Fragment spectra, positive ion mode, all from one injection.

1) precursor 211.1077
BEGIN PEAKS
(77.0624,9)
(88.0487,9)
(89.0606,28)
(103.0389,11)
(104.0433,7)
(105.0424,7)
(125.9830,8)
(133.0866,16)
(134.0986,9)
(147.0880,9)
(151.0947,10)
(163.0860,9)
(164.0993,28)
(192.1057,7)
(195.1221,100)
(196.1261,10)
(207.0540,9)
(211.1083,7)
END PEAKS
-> Ion formula C10H15N2O3+; adduct and structure open. A better scan would help confirm this. Some main peaks are unassigned, so the spectrum may be mixed. RT = 104 s

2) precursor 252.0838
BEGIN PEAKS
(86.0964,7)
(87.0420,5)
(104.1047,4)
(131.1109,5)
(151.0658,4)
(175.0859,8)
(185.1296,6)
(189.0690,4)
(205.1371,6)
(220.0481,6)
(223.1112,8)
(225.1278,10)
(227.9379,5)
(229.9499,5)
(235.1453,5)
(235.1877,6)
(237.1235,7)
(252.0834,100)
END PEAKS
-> Ion formula C10H15NNaO5+; adduct and structure open. This ion alone may not settle the call. RT = 119 s

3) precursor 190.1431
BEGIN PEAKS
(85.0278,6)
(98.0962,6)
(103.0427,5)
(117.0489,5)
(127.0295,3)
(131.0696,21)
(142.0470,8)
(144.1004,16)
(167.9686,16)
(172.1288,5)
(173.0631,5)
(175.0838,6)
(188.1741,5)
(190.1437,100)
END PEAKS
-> Ion C9H20NO3+, likely [M+H]+ of C9H19NO3; structure open. RT = 31 s

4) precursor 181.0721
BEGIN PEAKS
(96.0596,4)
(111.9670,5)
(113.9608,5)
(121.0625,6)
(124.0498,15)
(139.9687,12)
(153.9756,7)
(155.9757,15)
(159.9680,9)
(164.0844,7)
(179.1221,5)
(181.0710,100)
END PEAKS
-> Tentatively Theophylline, Cn1c(=O)c2[nH]cnc2n(C)c1=O (C7H8N4O2, [M+H]+). RT = 126 s

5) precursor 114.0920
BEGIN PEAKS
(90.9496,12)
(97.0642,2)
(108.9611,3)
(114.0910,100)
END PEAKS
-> Tentative composition C6H12NO+. A better scan would help confirm this. RT = 115 s

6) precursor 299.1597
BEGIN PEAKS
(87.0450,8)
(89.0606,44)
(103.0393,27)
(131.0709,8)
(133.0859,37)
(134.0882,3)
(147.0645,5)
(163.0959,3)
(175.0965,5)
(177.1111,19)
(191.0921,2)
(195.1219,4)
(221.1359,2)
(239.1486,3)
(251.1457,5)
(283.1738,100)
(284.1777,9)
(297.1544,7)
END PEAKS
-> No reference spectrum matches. No formula scored well. Fragments with one fitting formula: 131.0709 C6H11O3+, 103.0393 C4H7O3+, 89.0606 C4H9O2+. RT = 142 s

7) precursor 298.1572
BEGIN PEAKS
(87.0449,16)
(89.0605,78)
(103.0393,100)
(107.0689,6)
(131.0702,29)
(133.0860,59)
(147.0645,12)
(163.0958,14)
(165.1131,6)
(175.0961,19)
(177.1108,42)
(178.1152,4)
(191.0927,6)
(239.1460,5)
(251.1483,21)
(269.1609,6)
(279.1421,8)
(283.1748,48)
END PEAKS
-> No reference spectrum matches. No formula scored well. Fragments with one fitting formula: 89.0605 C4H9O2+, 87.0449 C4H7O2+. RT = 143 s

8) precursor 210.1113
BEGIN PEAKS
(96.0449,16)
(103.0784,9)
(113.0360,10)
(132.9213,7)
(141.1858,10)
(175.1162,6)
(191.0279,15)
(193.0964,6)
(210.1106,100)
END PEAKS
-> Ion formula C11H16NO3+; adduct and structure open. A better scan would help confirm this. RT = 137 s

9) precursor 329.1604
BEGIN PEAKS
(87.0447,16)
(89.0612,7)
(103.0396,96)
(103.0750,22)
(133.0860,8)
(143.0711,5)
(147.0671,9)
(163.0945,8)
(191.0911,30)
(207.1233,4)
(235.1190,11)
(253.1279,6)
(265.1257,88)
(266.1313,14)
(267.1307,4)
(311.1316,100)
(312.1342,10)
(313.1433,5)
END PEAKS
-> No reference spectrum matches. No formula scored well. Fragments with one fitting formula: 133.0860 C6H13O3+, 103.0396 C4H7O3+, 87.0447 C4H7O2+. RT = 144 s

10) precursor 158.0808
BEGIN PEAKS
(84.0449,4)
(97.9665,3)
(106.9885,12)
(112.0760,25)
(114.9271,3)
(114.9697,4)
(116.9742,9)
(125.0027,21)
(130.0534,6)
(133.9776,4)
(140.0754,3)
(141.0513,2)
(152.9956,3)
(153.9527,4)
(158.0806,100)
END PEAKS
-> Ion C7H12NO3+, likely [M+H]+ of C7H11NO3; structure open. RT = 65 s

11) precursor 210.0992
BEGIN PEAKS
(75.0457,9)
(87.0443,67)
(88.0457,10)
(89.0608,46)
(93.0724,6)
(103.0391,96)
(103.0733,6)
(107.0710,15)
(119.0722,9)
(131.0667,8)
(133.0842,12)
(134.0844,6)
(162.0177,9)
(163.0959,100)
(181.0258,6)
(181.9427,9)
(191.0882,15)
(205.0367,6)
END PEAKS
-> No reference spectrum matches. No formula scored well. Fragments with one fitting formula: 107.0710 C4H11O3+, 103.0391 C4H7O3+, 87.0443 C4H7O2+. RT = 101 s

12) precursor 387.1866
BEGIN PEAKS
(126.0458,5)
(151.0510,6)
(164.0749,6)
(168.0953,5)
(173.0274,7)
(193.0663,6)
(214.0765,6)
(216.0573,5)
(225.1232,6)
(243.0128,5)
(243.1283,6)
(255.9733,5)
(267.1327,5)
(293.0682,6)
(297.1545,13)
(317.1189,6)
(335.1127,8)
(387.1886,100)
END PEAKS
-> Tentative composition C16H27N4O7+. A better scan would help confirm this. RT = 141 s

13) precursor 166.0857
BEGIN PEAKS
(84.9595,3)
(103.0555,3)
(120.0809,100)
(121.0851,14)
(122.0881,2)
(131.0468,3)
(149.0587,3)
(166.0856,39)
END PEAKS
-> Tentative composition C9H12NO2+. A better scan would help confirm this. Estimated probability 0.77. RT = 52 s.
Peak formulas, by exact mass: 120.0809 C8H10N+ (loss of CH2O2); 166.0856 C9H12NO2+ precursor
Possible structures (probability): Cinnamic acid, O=C(O)C=Cc1ccccc1 as [M+NH4]+: 0.21; Phenylalanine, NC(Cc1ccccc1)C(=O)O as [M+H]+: 0.05; none of these: 0.74

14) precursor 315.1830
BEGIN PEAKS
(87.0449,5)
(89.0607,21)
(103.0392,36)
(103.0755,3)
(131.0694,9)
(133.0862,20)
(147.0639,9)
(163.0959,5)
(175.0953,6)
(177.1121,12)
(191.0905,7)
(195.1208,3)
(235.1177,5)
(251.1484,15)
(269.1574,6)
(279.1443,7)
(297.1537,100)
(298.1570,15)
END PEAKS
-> Reads as magnesium adduct ion (MgC15H31O3S+). Estimated probability 0.50. RT = 142 s

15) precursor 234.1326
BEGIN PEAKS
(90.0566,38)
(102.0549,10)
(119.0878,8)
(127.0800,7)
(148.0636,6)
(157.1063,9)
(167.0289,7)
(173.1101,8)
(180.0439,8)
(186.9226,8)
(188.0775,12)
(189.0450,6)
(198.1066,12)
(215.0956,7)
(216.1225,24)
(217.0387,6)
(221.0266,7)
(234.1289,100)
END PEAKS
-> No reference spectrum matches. No formula scored well. Neutral losses: H2O to 216.1225. Fragments with one fitting formula: 102.0549 C4H8NO2+. RT = 132 s

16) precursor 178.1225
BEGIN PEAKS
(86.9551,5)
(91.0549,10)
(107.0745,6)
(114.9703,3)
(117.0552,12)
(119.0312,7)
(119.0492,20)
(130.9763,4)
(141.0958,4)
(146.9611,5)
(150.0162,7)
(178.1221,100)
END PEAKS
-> Ion formula C11H16NO+; adduct and structure open. RT = 109 s

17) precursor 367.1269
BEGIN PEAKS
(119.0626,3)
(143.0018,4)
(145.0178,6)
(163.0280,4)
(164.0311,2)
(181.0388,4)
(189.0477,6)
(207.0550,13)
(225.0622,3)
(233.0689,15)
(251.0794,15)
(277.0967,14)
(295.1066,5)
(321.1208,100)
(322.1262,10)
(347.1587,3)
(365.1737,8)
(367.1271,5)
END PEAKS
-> Tentative composition C20H19N2O5+. A better scan would help confirm this. Estimated probability 0.78. RT = 141 s.
Peak formulas, by exact mass: 207.0550 C13H7N2O+; 233.0689 C12H11NO4+•; 251.0794 C12H13NO5+•; 277.0967 C17H13N2O2+ (loss of C3H6O3); 295.1066 C17H15N2O3+ (loss of C3H4O2); 321.1208 C19H17N2O3+ (loss of CH2O2); 367.1271 C20H19N2O5+ precursor

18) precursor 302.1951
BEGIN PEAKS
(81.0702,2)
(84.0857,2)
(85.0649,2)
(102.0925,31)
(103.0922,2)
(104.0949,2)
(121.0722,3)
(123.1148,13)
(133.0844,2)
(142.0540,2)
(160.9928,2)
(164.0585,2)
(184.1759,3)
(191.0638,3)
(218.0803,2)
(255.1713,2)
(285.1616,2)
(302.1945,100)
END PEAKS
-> Tentative composition C15H28NO5+. RT = 123 s

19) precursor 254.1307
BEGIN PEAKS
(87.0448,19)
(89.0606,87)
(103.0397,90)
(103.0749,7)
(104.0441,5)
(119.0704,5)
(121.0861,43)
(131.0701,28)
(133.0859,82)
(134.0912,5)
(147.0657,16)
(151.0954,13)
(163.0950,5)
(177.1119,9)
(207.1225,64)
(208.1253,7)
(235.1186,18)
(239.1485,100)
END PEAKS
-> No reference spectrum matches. No formula scored well. RT = 128 s

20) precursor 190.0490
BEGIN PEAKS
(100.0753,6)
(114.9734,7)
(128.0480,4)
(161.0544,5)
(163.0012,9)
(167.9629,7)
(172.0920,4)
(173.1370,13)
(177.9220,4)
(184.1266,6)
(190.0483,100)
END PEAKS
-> Tentative composition C10H8NO3+. A better scan would help confirm this. RT = 125 s

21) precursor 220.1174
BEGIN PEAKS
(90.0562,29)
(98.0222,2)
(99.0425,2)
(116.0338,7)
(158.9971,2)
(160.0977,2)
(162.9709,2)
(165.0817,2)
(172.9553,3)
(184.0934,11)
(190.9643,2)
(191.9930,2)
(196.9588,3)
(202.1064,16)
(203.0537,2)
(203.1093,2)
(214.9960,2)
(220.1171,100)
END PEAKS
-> Ion formula C9H18NO5+; adduct and structure open. A better scan would help confirm this. RT = 83 s

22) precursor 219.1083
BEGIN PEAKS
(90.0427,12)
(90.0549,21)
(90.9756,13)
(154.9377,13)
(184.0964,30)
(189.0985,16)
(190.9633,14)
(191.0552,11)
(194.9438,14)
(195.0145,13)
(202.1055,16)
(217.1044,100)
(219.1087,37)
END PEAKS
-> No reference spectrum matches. No formula scored well. Neutral losses: CH2O to 189.0985. Fragments with one fitting formula: 90.0549 C3H8NO2+. RT = 97 s

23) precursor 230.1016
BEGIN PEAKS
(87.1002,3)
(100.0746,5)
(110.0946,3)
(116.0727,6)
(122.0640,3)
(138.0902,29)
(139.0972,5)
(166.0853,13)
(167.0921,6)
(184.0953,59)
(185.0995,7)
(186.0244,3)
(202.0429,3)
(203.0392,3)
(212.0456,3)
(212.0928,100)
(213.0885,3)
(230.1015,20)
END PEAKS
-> Ion formula C10H16NO5+; adduct and structure open. A better scan would help confirm this. RT = 118 s

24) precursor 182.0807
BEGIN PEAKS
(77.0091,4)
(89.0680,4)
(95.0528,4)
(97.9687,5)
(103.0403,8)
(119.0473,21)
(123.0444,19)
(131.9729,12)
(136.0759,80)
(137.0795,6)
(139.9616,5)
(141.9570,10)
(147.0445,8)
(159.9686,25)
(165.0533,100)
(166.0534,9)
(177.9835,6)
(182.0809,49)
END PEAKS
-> [M+H]+ of C9H11NO3: Tyrosine, NC(Cc1ccc(O)cc1)C(=O)O. Class: Carboxylic acids and derivatives. A better scan would help confirm this. Estimated probability 0.91. RT = 31 s.
Peak formulas, by exact mass: 123.0444 C7H7O2+ (loss of C2H5NO); 136.0759 C8H10NO+ tyrosine immonium; 147.0445 C9H7O2+ (loss of H2O + NH3); 165.0533 C9H9O3+ (loss of NH3); 182.0809 C9H12NO3+ precursor
Possible structures for C9H11NO3 [M+H]+ (probability): Tyrosine, NC(Cc1ccc(O)cc1)C(=O)O: 0.91; none of these: 0.09

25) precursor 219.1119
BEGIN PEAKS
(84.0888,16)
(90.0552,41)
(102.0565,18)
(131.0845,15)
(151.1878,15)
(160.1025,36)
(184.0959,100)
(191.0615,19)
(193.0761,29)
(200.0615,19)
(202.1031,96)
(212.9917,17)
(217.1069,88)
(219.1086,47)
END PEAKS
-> Tentative composition C12H15N2O2+. A better scan would help confirm this. RT = 96 s

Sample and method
Species: Homo sapiens
MS platform: maXis
Study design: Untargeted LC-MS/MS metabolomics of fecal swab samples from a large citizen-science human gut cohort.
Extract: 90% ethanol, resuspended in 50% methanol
Clinical group: unhealthy (not otherwise specified)
Material: feces
Data set: AmericanGut3K dataset
